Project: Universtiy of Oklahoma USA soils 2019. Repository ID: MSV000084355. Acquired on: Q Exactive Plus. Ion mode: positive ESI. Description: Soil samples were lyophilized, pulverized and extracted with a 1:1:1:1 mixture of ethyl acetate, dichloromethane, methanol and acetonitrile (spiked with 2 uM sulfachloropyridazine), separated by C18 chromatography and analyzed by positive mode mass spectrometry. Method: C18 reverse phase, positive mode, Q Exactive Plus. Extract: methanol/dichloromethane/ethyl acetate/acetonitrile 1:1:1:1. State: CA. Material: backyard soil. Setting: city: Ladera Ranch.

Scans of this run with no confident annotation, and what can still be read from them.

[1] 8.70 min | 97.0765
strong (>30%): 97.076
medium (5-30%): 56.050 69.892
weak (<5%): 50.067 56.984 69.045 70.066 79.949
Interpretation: The ion is C5H9N2+. A better scan would help confirm this. (p = 0.95).
Annotated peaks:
- 97.076 C5H9N2+ precursor
- 70.066 C4H8N+ (loss of HCN)
- 69.045 C3H5N2+ (loss of C2H4)
- 56.050 C3H6N+ (loss of C2H3N)

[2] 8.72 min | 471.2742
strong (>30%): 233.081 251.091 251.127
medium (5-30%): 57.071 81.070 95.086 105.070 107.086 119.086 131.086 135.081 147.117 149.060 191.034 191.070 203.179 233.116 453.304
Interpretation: C28H39O6+; most likely C28H38O6 as [M+H]+. No structure assigned. (p = 0.77).
Annotated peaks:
- 251.127 C14H19O4+
- 251.091 C13H15O5+
- 233.081 C13H13O4+
- 203.179 C15H23+
- 191.070 C11H11O3+
- 191.034 C10H7O4+
- 149.060 C9H9O2+
- 147.117 C11H15+
- 135.081 C9H11O+
- 131.086 C10H11+
- 119.086 C9H11+
- 107.086 C8H11+
- 105.070 C8H9+
- 95.086 C7H11+
- 81.070 C6H9+
- 57.071 C4H9+

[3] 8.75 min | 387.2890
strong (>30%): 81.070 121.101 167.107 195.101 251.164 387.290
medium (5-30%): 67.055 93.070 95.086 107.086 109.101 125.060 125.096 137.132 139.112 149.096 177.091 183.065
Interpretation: C25H39O3+; most likely C25H38O3 as [M+H]+. No structure assigned. (p = 0.75).
Possible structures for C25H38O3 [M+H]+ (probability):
- CC(C)CC(CC1=CCC2CC1C2(C)C)C1C(=O)C(C)(C)C(=O)C(C)(C)C1=O 11%
- CC(C)CC1CC2(CC3CC(C2)C3(C)C)OC2=C1C(=O)C(C)(C)C(=O)C2(C)C 7%
- C=CC1(CCC=C(C)C)CC(CC(C)C)C2=C(O1)C(C)(C)C(=O)C(C)(C)C2=O 6%
- CC(C)=CCCC1=CCC2(C(=O)C(C)(C)C(=O)C(C)(C)C2=O)C(CC(C)C)C1 4%
- CC(C)CC1C2=C(OC3(C)C=CC(C(C)C)CC13)C(C)(C)C(=O)C(C)(C)C2=O 3%
- not listed 69%
Annotated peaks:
- 387.290 C25H39O3+ precursor
- 251.164 C15H23O3+
- 195.101 C11H15O3+
- 177.091 C11H13O2+
- 167.107 C10H15O2+
- 149.096 C10H13O+
- 139.112 C9H15O+
- 137.132 C10H17+
- 125.096 C8H13O+
- 125.060 C7H9O2+
- 121.101 C9H13+
- 109.101 C8H13+
- 107.086 C8H11+
- 95.086 C7H11+
- 93.070 C7H9+
- 81.070 C6H9+
- 67.055 C5H7+

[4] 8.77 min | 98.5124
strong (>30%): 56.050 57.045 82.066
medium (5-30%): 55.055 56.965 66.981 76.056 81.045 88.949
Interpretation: Unknown.

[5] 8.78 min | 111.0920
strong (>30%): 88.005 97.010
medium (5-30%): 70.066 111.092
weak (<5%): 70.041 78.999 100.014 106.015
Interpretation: The ion is C6H11N2+. A better scan would help confirm this. Some main peaks are unassigned, so the spectrum may be mixed.

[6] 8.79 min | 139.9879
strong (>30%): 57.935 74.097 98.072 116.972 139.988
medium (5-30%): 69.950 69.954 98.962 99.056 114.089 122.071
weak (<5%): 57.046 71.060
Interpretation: Reads as inorganic or metal-containing ion. A better scan would help confirm this. (p = 0.78)

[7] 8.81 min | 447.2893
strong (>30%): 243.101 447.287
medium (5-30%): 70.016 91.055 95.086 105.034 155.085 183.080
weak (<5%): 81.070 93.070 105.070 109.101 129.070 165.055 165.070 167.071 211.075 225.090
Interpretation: Low-mass fragments fit 155.085 C12H11+, 95.086 C7H11+, 91.055 C7H7+. Tentative formulas, best first: C22H43N2O5S+ 0.19.

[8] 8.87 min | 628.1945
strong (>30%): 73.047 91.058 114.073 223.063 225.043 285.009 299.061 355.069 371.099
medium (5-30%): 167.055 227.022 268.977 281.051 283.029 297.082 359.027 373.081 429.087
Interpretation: Reads as siloxane background ion. (p = 0.95)

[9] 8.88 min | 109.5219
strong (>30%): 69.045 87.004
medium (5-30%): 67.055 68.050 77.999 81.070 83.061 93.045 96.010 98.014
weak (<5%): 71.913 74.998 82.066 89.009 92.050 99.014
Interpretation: Unknown.

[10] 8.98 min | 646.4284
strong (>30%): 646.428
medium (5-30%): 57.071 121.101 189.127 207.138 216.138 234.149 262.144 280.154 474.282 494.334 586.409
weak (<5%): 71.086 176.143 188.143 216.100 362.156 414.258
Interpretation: Best ion formula, uncertain: C35H61NNaO8+. A better scan would help confirm this. (p = 0.72).
Annotated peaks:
- 646.428 C35H61NNaO8+ precursor
- 586.409 C33H57NNaO6+ (loss of C2H4O2)
- 474.282 C25H41NNaO6+
- 262.144 C15H20NO3+
- 234.149 C14H20NO2+
- 216.138 C14H18NO+
- 216.100 C11H15NNaO2+
- 207.138 C13H19O2+
- 189.127 C13H17O+
- 188.143 C13H18N+
- 176.143 C12H18N+
- 121.101 C9H13+
- 71.086 C5H11+
- 57.071 C4H9+

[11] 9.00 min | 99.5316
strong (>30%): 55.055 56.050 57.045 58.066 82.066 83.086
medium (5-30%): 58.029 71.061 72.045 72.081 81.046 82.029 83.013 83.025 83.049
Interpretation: No annotation.

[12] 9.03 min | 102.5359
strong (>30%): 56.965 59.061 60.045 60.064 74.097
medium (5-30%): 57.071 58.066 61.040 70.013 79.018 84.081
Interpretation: Unknown.

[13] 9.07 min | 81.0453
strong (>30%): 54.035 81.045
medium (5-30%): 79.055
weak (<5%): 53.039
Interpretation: C4H5N2+; most likely C4H4N2 as [M+H]+. No structure assigned. (p = 0.75).
Possible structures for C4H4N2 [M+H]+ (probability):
- Pyrazine, c1cnccn1 22%
- Pyrimidine, c1cncnc1 16%
- Pyridazine, c1ccnnc1 5%
- not listed 57%
Annotated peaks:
- 81.045 C4H5N2+ precursor
- 54.035 C3H4N+ (loss of HCN)

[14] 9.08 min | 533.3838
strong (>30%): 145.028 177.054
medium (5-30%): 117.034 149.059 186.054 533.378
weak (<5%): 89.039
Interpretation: [M+H]+ of C32H52O6; probably COc1cc(C=CC(=O)OCCCCCCCCCCCCCCCCCCCCCC(=O)O)ccc1O or a near isomer. Class: Cinnamic acids and derivatives. (p = 0.71).
Possible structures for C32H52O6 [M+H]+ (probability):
- COc1cc(C=CC(=O)OCCCCCCCCCCCCCCCCCCCCCC(=O)O)ccc1O 71%
- not listed 29%
Annotated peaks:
- 177.054 C10H9O3+
- 149.059 C9H9O2+
- 145.028 C9H5O2+
- 117.034 C8H5O+
- 89.039 C7H5+

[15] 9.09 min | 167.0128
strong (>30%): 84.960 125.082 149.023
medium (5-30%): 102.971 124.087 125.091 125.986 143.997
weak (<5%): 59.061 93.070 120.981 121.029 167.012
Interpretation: Reads as inorganic or metal-containing ion. A better scan would help confirm this. (p = 0.78)

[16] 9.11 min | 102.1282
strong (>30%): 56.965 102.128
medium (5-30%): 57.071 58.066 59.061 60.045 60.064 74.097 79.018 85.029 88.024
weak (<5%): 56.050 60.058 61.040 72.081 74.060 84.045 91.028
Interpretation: Best ion formula, uncertain: C6H16N+.

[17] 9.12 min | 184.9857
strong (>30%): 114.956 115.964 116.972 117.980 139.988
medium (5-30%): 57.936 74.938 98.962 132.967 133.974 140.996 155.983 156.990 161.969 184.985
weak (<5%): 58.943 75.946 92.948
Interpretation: Reads as inorganic or metal-containing ion. (p = 0.80)

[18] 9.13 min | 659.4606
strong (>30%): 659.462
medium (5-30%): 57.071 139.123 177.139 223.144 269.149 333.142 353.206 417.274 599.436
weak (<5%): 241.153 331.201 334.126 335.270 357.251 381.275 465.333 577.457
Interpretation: Best ion formula, uncertain: C36H64N2NaO7+. (p = 0.59).
Annotated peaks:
- 659.462 C36H64N2NaO7+ precursor
- 357.251 C20H34N2NaO2+
- 335.270 C20H35N2O2+
- 334.126 C15H21NNaO6+
- 333.142 C15H22N2NaO5+
- 241.153 C10H22N2NaO3+
- 223.144 C12H19N2O2+
- 177.139 C11H17N2+
- 139.123 C8H15N2+
- 57.071 C4H9+

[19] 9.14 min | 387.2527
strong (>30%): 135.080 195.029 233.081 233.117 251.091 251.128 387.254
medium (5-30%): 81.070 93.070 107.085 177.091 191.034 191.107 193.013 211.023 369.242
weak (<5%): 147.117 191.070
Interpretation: C24H35O4+; most likely C24H34O4 as [M+H]+. No structure assigned.

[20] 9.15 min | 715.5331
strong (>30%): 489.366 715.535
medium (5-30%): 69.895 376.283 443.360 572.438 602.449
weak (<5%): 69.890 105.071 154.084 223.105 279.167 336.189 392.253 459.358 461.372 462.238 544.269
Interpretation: Best ion formula, uncertain: C39H72N4NaO6+. (p = 0.69).
Annotated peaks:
- 715.535 C39H72N4NaO6+ precursor
- 602.449 C33H61N3NaO5+
- 572.438 C32H59N3NaO4+
- 279.167 C10H23N4O5+
- 223.105 C9H16N2NaO3+
- 154.084 C6H13NNaO2+

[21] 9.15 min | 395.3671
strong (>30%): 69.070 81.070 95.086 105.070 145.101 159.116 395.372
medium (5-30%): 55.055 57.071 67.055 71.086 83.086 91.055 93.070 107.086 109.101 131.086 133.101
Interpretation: Tentative formulas, best first: C29H47+ 0.87. Assuming C29H47+: fragment formulas: 159.116 C12H15+, 145.101 C11H13+, 133.101 C10H13+, 131.086 C10H11+, 109.101 C8H13+, 107.086 C8H11+, 105.070 C8H9+, 95.086 C7H11+, 93.070 C7H9+, 91.055 C7H7+, 83.086 C6H11+, 81.070 C6H9+, 71.086 C5H11+, 69.070 C5H9+, 67.055 C5H7+, 57.071 C4H9+, 55.055 C4H7+.

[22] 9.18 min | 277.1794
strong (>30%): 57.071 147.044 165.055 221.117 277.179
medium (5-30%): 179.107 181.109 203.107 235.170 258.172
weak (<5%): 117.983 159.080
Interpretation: Likely 3,5-Di-tert-butyl-4-hydroxycinnamic acid, (E)-, CC(C)(C)c1cc(C=CC(=O)O)cc(C(C)(C)C)c1O (C17H24O3, [M+H]+). Class: Cinnamic acids and derivatives. (p = 0.70).
Possible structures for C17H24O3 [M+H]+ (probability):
- 3,5-Di-tert-butyl-4-hydroxycinnamic acid, (E)-, CC(C)(C)c1cc(C=CC(=O)O)cc(C(C)(C)C)c1O 70%
- 6,8-ditert-butyl-2-hydroxy-2,3-dihydrochromen-4-one, CC(C)(C)c1cc2c(c(C(C)(C)C)c1)OC(O)CC2=O 4%
- not listed 26%
Annotated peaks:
- 277.179 C17H25O3+ precursor
- 235.170 C15H23O2+ (loss of C2H2O)
- 221.117 C13H17O3+ (piece *c1cc(C=CC(=O)O)cc(C(C)(C)C)c1O)
- 203.107 C13H15O2+ (loss of C4H10O)
- 179.107 C11H15O2+ (loss of C6H10O)
- 165.055 C9H9O3+
- 159.080 C11H11O+
- 147.044 C9H7O2+ coumaroyl acylium
- 57.071 C4H9+ (piece *C(C)(C)C)

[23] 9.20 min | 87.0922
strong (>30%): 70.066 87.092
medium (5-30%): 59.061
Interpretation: C4H11N2+; most likely C4H10N2 as [M+H]+. No structure assigned. (p = 0.87).
Annotated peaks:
- 87.092 C4H11N2+ precursor
- 70.066 C4H8N+ (loss of NH3)
- 59.061 C2H7N2+ (loss of C2H4)

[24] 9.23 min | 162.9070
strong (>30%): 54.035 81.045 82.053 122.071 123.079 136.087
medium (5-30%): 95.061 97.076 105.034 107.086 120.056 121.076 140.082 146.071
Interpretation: Not annotated.

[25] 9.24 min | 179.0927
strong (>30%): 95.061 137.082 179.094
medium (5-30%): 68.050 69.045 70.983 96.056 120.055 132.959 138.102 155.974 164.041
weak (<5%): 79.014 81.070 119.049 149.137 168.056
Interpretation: C8H11N4O+; most likely C8H10N4O as [M+H]+. No structure assigned. (p = 0.88).
Annotated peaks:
- 179.094 C8H11N4O+ precursor
- 137.082 C6H9N4+ (loss of C2H2O)
- 120.055 C6H6N3+ (loss of C2H5NO)
- 96.056 C4H6N3+ (loss of C4H5NO)
- 95.061 C5H7N2+ (loss of C3H4N2O)
- 81.070 C6H9+ (loss of C2H2N4O)
- 69.045 C3H5N2+
- 68.050 C4H6N+
